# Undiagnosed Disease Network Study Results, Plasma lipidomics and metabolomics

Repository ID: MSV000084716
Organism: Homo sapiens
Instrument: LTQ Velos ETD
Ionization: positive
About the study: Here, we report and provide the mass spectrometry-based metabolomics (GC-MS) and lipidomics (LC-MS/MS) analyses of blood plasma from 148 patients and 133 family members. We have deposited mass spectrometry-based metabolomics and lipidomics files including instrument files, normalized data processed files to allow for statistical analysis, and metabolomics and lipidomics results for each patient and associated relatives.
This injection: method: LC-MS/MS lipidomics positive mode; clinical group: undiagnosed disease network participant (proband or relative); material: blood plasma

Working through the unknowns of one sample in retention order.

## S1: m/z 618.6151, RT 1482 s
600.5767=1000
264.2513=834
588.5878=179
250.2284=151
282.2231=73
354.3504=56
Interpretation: Composition C41H80NO2+; not identified further. A better scan would help confirm this. Some main peaks are unassigned, so the spectrum may be mixed.

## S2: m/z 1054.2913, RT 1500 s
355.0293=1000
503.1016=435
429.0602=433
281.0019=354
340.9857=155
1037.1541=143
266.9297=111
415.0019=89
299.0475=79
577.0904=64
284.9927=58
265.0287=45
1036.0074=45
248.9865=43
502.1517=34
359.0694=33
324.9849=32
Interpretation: Likely siloxane background ion. A better scan would help confirm this.

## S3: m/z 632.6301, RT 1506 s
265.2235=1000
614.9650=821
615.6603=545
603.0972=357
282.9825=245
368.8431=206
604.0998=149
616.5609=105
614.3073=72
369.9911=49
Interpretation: Composition C42H82NO2+; not identified further. A better scan would help confirm this. Some main peaks are unassigned, so the spectrum may be mixed.

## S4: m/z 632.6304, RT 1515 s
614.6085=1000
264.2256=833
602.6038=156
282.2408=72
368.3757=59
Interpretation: Composition C42H82NO2+; not identified further. A better scan would help confirm this. Some main peaks are unassigned, so the spectrum may be mixed.

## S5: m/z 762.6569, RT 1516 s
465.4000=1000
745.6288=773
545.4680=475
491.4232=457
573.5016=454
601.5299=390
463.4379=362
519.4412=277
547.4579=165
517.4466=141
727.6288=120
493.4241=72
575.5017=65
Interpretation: Composition C47H88NO6+; not identified further. A better scan would help confirm this.

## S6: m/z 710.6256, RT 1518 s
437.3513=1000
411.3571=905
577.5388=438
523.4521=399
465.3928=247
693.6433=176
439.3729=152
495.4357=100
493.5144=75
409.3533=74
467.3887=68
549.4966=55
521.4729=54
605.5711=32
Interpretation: Tentative composition C43H84NO6+.

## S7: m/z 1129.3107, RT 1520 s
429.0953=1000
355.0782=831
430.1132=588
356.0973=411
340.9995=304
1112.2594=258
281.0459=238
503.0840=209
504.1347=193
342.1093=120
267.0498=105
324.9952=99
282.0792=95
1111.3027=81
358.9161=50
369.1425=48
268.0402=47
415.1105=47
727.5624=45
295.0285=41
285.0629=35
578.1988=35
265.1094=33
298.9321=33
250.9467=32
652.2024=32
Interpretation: Likely siloxane background ion. A better scan would help confirm this.

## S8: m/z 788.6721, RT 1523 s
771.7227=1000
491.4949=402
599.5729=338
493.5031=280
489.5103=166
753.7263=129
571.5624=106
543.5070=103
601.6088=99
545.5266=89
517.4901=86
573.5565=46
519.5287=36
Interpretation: Tentative composition C49H90NO6+. A better scan would help confirm this.

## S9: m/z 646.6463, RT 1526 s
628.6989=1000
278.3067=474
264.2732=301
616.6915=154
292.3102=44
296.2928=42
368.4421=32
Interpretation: Composition C43H84NO2+; not identified further. A better scan would help confirm this. Some main peaks are unassigned, so the spectrum may be mixed.

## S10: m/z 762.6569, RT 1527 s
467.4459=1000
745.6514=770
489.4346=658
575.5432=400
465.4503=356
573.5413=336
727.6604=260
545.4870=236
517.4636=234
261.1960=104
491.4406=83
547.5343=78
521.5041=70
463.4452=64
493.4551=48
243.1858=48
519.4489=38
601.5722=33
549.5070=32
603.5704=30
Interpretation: Tentative composition C47H88NO6+.

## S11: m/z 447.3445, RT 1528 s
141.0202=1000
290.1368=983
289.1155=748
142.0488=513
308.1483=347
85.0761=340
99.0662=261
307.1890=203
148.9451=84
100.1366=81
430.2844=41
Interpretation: Tentative composition C28H47O4+. A better scan would help confirm this. Some main peaks are unassigned, so the spectrum may be mixed.

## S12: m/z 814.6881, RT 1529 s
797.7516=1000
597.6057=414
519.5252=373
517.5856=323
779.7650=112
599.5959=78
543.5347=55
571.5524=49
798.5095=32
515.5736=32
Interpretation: Tentative composition C51H92NO6+. Some main peaks are unassigned, so the spectrum may be mixed.

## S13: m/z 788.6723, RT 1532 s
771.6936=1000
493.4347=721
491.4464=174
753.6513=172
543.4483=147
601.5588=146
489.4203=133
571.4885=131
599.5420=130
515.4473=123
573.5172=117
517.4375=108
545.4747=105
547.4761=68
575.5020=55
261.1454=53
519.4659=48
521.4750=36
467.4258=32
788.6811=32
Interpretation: Tentative composition C49H90NO6+.

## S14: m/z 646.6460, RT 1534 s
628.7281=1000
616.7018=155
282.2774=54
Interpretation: Composition C43H84NO2+; not identified further. A better scan would help confirm this. Some main peaks are unassigned, so the spectrum may be mixed.

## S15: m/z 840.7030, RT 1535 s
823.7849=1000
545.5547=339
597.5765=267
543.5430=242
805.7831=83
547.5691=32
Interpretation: Tentative composition C53H94NO6+. Some main peaks are unassigned, so the spectrum may be mixed.

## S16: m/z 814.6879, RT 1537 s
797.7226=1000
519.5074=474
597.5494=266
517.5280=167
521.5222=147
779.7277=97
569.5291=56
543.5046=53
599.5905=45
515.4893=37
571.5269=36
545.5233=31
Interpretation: Composition C51H92NO6+; not identified further. A better scan would help confirm this. Some main peaks are unassigned, so the spectrum may be mixed.
